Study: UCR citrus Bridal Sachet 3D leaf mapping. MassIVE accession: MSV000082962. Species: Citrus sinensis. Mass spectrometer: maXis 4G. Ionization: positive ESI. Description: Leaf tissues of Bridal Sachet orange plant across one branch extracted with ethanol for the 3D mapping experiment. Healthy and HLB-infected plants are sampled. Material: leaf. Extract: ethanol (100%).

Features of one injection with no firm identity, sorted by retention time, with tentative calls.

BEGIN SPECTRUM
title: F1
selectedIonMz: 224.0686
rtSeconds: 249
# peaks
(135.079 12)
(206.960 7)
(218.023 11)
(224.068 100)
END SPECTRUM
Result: Tentative composition C12H11NNaO2+. This ion alone may not settle the call.

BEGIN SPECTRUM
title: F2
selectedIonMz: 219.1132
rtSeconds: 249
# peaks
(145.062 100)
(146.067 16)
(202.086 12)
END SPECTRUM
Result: The ion is C12H15N2O2+. A better scan would help confirm this. Some main peaks are unassigned, so the spectrum may be mixed.

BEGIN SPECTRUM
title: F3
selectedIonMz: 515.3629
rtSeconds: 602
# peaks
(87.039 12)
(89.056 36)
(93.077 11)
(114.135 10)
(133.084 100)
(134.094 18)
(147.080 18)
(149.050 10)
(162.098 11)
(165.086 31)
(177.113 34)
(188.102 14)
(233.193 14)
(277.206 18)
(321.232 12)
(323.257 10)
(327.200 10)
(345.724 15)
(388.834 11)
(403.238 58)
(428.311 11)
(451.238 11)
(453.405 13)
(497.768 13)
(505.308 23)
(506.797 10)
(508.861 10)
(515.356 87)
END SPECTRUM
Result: Tentative composition C28H51O8+. A better scan would help confirm this. Some main peaks are unassigned, so the spectrum may be mixed.

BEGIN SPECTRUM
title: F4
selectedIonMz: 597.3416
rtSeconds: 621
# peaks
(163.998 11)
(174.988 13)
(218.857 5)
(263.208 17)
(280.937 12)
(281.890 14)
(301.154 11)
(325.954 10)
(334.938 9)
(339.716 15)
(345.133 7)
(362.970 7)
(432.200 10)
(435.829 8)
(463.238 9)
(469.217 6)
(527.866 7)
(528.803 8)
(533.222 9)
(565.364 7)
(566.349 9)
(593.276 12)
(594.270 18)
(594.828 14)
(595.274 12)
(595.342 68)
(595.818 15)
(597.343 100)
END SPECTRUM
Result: The ion is C30H54KO9+. This ion alone may not settle the call. Some main peaks are unassigned, so the spectrum may be mixed.
